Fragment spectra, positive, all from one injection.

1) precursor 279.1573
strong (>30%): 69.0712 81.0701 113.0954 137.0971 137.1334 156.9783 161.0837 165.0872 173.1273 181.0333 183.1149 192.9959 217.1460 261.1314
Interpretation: Low-mass fragments fit 81.0701 C6H9+. No confident formula. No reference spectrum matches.

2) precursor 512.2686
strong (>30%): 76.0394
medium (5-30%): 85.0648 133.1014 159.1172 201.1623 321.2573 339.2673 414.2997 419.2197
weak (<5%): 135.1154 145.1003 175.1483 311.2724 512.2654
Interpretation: Ion formula probably C26H42NO7S+.
Ranked candidates: CC(CCC(=O)NCC(=O)O)C1CCC2C3CC=C4CC(OS(=O)(=O)O)CCC4(C)C3CCC12C as [M+H]+ (0.27) | CC(CCC(=O)NCC(=O)O)C1CCC2C3C(O)CC4CC(OS(=O)(=O)O)CCC4(C)C3CCC12C as [M+H-H2O]+ (0.05) | other (0.68)
Peaks: 76.0394: C2H6NO2+ | 85.0648: C5H9O+ | 133.1014: C10H13+ | 145.1003: C11H13+ | 159.1172: C12H15+ | 175.1483: C13H19+ | 311.2724: C23H35+ | 321.2573: C24H33+ | 339.2673: C24H35O+ | 414.2997: C26H40NO3+ loss of H2O4S | 512.2654: C26H42NO7S+ (precursor)

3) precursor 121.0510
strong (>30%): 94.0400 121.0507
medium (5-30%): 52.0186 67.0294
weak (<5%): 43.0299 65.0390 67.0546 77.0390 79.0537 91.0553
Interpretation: [M+H]+ of C5H4N4, probably Purine, c1ncc2nc[nH]c2n1.
Ranked candidates for C5H4N4 [M+H]+: Purine, c1ncc2nc[nH]c2n1 (0.85) | other (0.15)
Peaks: 52.0186: C3H2N+ loss of C2H3N3 | 67.0294: C3H3N2+ loss of C2H2N2 | 94.0400: C4H4N3+ loss of HCN | 121.0507: C5H5N4+ (precursor)

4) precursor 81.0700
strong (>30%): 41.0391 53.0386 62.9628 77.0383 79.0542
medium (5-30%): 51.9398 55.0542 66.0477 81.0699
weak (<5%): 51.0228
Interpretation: Ion formula probably C6H9+.

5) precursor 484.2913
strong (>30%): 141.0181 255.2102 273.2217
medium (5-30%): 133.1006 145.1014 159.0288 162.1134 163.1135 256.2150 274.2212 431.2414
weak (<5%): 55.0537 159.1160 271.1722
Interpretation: Likely Androsterone glucuronide, CC12CCC3C(CCC4CC(OC5OC(C(=O)O)C(O)C(O)C5O)CCC43C)C1CCC2=O or a close isomer (C25H38O8, [M+NH4]+). Likely class: Steroids and steroid derivatives.
Ranked candidates for C25H38O8 [M+NH4]+: Androsterone glucuronide, CC12CCC3C(CCC4CC(OC5OC(C(=O)O)C(O)C(O)C5O)CCC43C)C1CCC2=O (0.73) | 5alpha-dihydrotestosterone 17-O-(beta-glucuronate), CC12CCC(=O)CC1CCC1C2CCC2(C)C(OC3OC(C(=O)O)C(O)C(O)C3O)CCC12 (0.05) | other (0.22)
Peaks: 133.1006: C10H13+ | 141.0181: C6H5O4+ | 145.1014: C11H13+ | 159.0288: C6H7O5+ | 255.2102: C19H27+ | 273.2217: C19H29O+ | 431.2414: C25H35O6+ loss of 2 H2O + NH3

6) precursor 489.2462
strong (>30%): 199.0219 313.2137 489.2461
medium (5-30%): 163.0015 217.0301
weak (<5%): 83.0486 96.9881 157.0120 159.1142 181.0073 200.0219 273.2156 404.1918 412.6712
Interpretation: Likely Androsterone glucuronide, CC12CCC3C(CCC4CC(OC5OC(C(=O)O)C(O)C(O)C5O)CCC43C)C1CCC2=O or a close isomer (C25H38O8, [M+Na]+). Likely class: Steroids and steroid derivatives. Another ion of the same compound would help confirm this.
Peaks: 199.0219: C6H8NaO6+ | 313.2137: C19H30NaO2+ | 489.2461: C25H38NaO8+ (precursor)

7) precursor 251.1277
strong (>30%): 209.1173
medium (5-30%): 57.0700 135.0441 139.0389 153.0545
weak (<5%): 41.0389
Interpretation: Ion C14H19O4+, likely [M+H]+ of C14H18O4; structure open.
Peaks: 41.0389: C3H5+ | 57.0700: C4H9+ | 135.0441: C8H7O2+ | 139.0389: C7H7O3+ | 153.0545: C8H9O3+ loss of C6H10O | 209.1173: C12H17O3+ loss of C2H2O

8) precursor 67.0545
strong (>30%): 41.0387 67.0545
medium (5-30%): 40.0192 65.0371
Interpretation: Ion formula probably C5H7+.
Peaks: 41.0387: C3H5+ loss of C2H2 | 67.0545: C5H7+ (precursor)

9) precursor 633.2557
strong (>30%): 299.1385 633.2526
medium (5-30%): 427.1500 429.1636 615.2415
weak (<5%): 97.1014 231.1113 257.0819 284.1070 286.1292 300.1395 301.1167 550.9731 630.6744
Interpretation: Ion formula probably C33H37N4O9+. The call may need more than this one scan.
Peaks: 97.1014: C7H13+ | 257.0819: C16H9N4+ | 284.1070: C20H14NO+ | 299.1385: C17H19N2O3+ | 427.1500: C22H23N2O7+ | 633.2526: C33H37N4O9+ (precursor)

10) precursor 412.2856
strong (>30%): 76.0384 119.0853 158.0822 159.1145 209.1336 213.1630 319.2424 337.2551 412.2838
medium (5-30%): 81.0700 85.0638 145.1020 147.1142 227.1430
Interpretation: Ion formula probably C26H38NO3+.

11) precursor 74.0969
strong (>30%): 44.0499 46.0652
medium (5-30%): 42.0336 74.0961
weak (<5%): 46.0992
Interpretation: Composition C4H12N+; not identified further. Likely class: Organonitrogen compounds.
Peaks: 44.0499: C2H6N+ loss of C2H6 | 46.0652: C2H8N+ loss of C2H4 | 74.0961: C4H12N+ (precursor)

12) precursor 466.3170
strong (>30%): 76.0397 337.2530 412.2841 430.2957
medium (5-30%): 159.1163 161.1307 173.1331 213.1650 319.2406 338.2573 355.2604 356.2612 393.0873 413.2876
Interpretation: [M+H]+ of C26H43NO6; best candidate, uncertain: glycohyocholic acid, CC(CCC(=O)NCC(=O)O)C1CCC2C3C(O)C(O)C4CC(O)CCC4(C)C3CCC12C. Likely class: Steroids and steroid derivatives.
Ranked candidates for C26H43NO6 [M+H]+: glycohyocholic acid, CC(CCC(=O)NCC(=O)O)C1CCC2C3C(O)C(O)C4CC(O)CCC4(C)C3CCC12C (0.64) | other (0.36)
Peaks: 76.0397: C2H6NO2+ | 159.1163: C12H15+ | 173.1331: C13H17+ | 319.2406: C24H31+ | 337.2530: C24H33O+ | 412.2841: C26H38NO3+ loss of 3 H2O | 430.2957: C26H40NO4+ loss of 2 H2O

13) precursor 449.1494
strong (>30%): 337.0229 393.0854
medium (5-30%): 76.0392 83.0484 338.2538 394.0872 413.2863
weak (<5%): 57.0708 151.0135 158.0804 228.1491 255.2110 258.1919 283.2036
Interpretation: Precursor loses C4H8 to 393.0854. Low-mass fragments fit 76.0392 C2H6NO2+. Tentative formulas, best first: C20H25N4O6S+ (54% of fragment height). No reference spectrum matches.

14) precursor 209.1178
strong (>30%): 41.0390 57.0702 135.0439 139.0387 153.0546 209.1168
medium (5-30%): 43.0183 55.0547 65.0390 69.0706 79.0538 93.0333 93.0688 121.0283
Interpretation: Ion C12H17O3+, likely [M+H]+ of C12H16O3; structure open.
Peaks: 41.0390: C3H5+ | 43.0183: C2H3O+ | 55.0547: C4H7+ | 57.0702: C4H9+ | 65.0390: C5H5+ | 69.0706: C5H9+ | 79.0538: C6H7+ | 93.0333: C6H5O+ | 93.0688: C7H9+ | 121.0283: C7H5O2+ loss of C5H12O | 135.0439: C8H7O2+ loss of C4H10O | 139.0387: C7H7O3+ loss of C5H10 | 153.0546: C8H9O3+ loss of C4H8 | 209.1168: C12H17O3+ (precursor)

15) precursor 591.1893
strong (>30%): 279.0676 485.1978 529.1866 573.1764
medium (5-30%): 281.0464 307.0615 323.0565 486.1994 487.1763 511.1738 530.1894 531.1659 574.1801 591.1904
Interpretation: Precursor loses H2O to 573.1764, C2H4O2 to 531.1659. Tentative formulas, best first: C28H30F3N4O5S+ (96% of fragment height). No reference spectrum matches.

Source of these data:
Organism: Homo sapiens
MS platform: 6545 Q-TOF LC/MS
Study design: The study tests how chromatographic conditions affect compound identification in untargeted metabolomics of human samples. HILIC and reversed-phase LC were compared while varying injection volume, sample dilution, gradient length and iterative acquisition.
Dose: 15 uL injection
Data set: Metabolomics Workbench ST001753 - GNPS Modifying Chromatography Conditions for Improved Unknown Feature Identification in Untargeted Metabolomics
Keywords: GNPS
